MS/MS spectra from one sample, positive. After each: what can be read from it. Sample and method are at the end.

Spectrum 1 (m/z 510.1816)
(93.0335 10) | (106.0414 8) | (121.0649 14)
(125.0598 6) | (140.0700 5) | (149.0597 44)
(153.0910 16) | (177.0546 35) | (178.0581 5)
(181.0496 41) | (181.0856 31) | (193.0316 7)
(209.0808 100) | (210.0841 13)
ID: Fragments with one fitting formula: 125.0598 C7H9O2+, 121.0649 C8H9O+, 93.0335 C6H5O+. Eluted at 2.4 min.

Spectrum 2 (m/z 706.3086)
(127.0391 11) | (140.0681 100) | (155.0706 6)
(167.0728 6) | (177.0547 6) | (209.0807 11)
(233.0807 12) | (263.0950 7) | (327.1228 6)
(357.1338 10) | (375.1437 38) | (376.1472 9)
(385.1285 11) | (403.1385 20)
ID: Fragments with one fitting formula: 155.0706 C8H11O3+, 127.0391 C6H7O3+. Eluted at 2.5 min.

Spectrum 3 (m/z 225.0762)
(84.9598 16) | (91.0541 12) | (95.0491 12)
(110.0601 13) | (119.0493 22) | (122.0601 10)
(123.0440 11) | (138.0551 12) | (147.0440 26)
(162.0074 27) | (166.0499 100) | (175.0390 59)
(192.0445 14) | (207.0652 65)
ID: Losses from the precursor: H2O to 207.0652. Main product ions: 207.0652 C11H11O4+, 175.0390 C10H7O3+, 147.0440 C9H7O2+. The ion is C11H13O5+. Confidence 1.00. Eluted at 2.5 min.

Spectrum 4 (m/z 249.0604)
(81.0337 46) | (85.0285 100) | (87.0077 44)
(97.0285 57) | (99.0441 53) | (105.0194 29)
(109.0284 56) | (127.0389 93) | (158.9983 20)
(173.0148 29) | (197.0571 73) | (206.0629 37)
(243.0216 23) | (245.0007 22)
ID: Losses from the precursor: C6H10O5 to 87.0077. Best ion formula, uncertain: C9H13O8+. Confidence 0.63. Eluted at 2.5 min.
Chance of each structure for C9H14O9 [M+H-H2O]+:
O=C(O)CC(=O)OCC1OC(O)C(O)C(O)C1O: 0.13
something else: 0.87

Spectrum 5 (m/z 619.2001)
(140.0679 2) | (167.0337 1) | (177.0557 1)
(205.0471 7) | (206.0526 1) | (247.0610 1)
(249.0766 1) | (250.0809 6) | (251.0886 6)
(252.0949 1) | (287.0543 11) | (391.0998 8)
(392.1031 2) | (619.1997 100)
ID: Ion C28H36NaO14+, likely [M+Na]+ of C28H36O14; structure open. A better scan would help confirm this. Confidence 0.77. Eluted at 2.5 min.

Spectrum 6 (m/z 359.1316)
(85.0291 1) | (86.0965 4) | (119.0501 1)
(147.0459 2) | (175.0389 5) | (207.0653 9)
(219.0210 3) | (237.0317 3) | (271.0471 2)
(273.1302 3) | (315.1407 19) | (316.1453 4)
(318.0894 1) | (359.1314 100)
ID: Losses from the precursor: CO2 to 315.1407, C3H2O3 to 273.1302. Fragments with one fitting formula: 86.0965 C5H12N+. Commonly read as 86.0965 (leucine or isoleucine immonium), though other structures fit. Eluted at 2.5 min.

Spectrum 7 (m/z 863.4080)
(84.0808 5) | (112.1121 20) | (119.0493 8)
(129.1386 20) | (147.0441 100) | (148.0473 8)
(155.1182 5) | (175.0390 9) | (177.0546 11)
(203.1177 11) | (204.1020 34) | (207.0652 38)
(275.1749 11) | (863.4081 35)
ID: Fragments with one fitting formula: 155.1182 C8H15N2O+, 129.1386 C7H17N2+, 112.1121 C7H14N+, 84.0808 C5H10N+. Eluted at 2.5 min.

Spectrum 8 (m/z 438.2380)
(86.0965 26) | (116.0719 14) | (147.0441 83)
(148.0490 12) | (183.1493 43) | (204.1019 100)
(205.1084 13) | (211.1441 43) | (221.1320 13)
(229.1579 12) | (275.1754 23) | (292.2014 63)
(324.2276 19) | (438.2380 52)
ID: [M+H]+ of C25H31N3O4; probably Dicoumaroyl Spermidine, O=C(C=Cc1ccc(O)cc1)NCCCCNCCCNC(=O)C=Cc1ccc(O)cc1 or a near isomer. Confidence 0.80. Eluted at 2.5 min.
Chance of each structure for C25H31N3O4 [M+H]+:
Dicoumaroyl Spermidine, O=C(C=Cc1ccc(O)cc1)NCCCCNCCCNC(=O)C=Cc1ccc(O)cc1: 0.41
O=C1CC(c2ccc(O)cc2)NCCCN(C(=O)C=Cc2ccc(O)cc2)CCCCN1: 0.21
something else: 0.38

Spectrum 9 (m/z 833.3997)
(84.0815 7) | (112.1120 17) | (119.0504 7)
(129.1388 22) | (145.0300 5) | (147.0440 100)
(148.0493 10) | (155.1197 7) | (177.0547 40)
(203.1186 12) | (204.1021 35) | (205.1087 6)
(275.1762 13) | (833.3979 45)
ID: Fragments with one fitting formula: 129.1388 C7H17N2+, 112.1120 C7H14N+. Eluted at 2.5 min.

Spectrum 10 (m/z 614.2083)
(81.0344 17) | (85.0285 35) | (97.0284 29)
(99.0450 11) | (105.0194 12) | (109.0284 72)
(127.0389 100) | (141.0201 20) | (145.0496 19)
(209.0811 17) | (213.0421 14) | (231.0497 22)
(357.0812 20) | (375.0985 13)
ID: Best ion formula, uncertain: C27H36NO15+. A better scan would help confirm this. Confidence 0.64. Eluted at 2.6 min.

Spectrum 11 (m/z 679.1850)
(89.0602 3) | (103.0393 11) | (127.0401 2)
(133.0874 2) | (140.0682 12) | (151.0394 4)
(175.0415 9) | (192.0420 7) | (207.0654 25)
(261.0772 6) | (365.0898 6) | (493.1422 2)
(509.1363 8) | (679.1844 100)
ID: Fragments with one fitting formula: 103.0393 C4H7O3+, 89.0602 C4H9O2+. Eluted at 2.6 min.

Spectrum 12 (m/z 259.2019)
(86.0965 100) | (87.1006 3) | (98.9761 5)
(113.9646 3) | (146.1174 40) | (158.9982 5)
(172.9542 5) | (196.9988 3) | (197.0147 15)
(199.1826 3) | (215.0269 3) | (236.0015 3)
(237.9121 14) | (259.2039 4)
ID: Fragments with one fitting formula: 146.1174 C7H16NO2+, 86.0965 C5H12N+. Commonly read as 86.0965 (leucine or isoleucine immonium), though other structures fit. Tentative formulas, best first: C13H27N2O3+ (33% of fragment height). Eluted at 2.6 min.

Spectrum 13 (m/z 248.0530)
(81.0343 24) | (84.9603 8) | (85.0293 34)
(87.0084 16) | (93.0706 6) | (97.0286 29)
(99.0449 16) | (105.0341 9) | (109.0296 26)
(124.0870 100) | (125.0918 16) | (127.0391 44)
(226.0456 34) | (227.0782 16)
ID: The ion is C10H11NNaO5+. Another ion of the same compound would help confirm this. Eluted at 2.6 min.

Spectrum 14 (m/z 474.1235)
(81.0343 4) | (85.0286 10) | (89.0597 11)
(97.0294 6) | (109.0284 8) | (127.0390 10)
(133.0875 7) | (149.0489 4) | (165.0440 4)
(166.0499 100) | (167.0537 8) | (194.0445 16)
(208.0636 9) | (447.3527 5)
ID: Best ion formula, uncertain: C19H24NO13+. Another ion of the same compound would help confirm this. Confidence 0.66. Eluted at 2.7 min.

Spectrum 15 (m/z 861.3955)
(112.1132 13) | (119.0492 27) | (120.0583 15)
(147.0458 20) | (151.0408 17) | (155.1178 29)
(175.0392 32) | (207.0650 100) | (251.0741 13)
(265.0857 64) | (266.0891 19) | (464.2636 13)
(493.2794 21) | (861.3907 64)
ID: Fragments with one fitting formula: 155.1178 C8H15N2O+. Eluted at 2.7 min.

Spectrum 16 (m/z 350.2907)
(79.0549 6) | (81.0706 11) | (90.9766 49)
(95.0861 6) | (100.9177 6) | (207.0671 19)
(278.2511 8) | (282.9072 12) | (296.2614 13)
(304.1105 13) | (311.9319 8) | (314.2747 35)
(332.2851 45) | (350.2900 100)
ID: The ion is C18H40NO5+. A better scan would help confirm this. Eluted at 2.7 min.

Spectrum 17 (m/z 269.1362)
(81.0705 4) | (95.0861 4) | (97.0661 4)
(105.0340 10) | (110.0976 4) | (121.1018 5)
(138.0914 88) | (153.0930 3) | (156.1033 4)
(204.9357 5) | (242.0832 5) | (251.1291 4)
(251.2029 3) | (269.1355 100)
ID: Fragments with one fitting formula: 138.0914 C8H12NO+. Eluted at 2.7 min.

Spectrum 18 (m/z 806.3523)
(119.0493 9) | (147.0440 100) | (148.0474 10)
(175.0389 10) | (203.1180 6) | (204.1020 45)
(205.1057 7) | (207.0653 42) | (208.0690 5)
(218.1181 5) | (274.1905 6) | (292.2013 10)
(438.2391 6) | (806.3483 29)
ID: Ion C42H52N3O13+, likely [M+H]+ of C42H51N3O13; structure open. Confidence 0.88. Eluted at 2.7 min.

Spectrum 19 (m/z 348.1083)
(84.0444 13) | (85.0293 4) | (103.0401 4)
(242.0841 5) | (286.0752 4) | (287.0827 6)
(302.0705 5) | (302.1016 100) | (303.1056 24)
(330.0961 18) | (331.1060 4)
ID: Losses from the precursor: CH2O2 to 302.1016. The ion is C17H18NO7+. A better scan would help confirm this. Confidence 0.96. Eluted at 2.7 min.

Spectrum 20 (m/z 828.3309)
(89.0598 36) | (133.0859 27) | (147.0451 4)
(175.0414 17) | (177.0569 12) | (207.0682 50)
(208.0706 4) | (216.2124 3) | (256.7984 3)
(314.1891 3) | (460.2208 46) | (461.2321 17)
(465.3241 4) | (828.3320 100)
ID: Ion C42H51N3NaO13+, likely [M+Na]+ of C42H51N3O13; structure open. Another ion of the same compound would help confirm this. Confidence 0.83. Eluted at 2.7 min.

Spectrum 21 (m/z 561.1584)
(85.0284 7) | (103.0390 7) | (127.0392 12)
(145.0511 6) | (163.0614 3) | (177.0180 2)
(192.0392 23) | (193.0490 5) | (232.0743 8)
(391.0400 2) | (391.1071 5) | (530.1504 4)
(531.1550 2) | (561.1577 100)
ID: Fragments with one fitting formula: 145.0511 C7H5N4+, 127.0392 C6H7O3+, 103.0390 C4H7O3+, 85.0284 C4H5O2+. Eluted at 2.8 min.

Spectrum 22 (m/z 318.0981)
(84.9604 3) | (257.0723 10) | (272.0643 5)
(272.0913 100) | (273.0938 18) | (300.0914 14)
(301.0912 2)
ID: Tentative formulas, best first: C16H16NO6+ (34% of fragment height). Top candidate: [M+H]+ of C16H15NO6. Eluted at 2.8 min.

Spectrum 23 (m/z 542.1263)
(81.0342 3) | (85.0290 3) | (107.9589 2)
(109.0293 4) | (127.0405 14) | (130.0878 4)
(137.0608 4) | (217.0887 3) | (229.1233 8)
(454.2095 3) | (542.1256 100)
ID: The ion is C24H25NNaO12+. Another ion of the same compound would help confirm this. Eluted at 2.8 min.

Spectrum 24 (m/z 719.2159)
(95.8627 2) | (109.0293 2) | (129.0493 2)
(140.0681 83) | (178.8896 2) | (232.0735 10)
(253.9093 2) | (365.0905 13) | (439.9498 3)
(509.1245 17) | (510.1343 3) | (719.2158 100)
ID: The ion is C32H40NaO17+. A better scan would help confirm this. Eluted at 2.8 min.

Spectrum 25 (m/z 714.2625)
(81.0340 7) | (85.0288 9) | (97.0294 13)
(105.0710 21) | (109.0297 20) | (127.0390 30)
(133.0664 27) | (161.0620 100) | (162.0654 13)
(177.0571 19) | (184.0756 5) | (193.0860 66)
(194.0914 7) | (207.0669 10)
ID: Best ion formula, uncertain: C32H44NO17+. Another ion of the same compound would help confirm this. Eluted at 2.8 min.

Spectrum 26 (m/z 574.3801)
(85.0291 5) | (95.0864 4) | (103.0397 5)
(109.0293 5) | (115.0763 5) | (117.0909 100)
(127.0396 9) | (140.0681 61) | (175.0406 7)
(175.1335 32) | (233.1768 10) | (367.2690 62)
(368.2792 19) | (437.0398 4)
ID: Best ion formula, uncertain: C26H56NO12+. Another ion of the same compound would help confirm this. Confidence 0.58. Eluted at 2.8 min.

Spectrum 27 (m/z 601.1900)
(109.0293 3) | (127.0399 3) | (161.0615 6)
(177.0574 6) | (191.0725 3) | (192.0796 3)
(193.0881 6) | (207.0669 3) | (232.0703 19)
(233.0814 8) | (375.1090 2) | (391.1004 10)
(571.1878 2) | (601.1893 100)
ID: Ion C28H34NaO13+, likely [M+Na]+ of C28H34O13; structure open. A better scan would help confirm this. Confidence 0.86. Eluted at 2.8 min.
Chance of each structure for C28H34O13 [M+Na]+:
COc1cc(C=CC(=O)OCC2OC(Oc3c(OC)cc(C=CCO)cc3OC)C(O)C(O)C2O)cc(OC)c1O (in silico): 0.17
something else: 0.83

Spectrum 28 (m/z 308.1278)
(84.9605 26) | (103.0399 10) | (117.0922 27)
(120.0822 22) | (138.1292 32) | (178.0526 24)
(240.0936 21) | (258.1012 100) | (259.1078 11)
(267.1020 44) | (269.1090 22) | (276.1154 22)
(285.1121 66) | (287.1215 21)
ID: No confident match or formula. Eluted at 2.9 min.

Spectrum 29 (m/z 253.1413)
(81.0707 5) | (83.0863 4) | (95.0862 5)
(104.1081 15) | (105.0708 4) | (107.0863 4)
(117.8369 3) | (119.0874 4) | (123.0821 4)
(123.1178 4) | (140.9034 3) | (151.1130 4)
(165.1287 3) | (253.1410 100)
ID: Best ion formula, uncertain: C12H22NaO4+. A better scan would help confirm this. Eluted at 2.9 min.

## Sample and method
Organism or sample type: Zea mays with Bacillus subtilis
Mass spectrometer: Q-Exactive
Preparation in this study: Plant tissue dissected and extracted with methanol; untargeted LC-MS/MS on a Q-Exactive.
This injection: material: corn plant tissue; treatment: Bacillus subtilis inoculation; extract: methanol
Title: Corn-Bacillus Interaction V
Keywords: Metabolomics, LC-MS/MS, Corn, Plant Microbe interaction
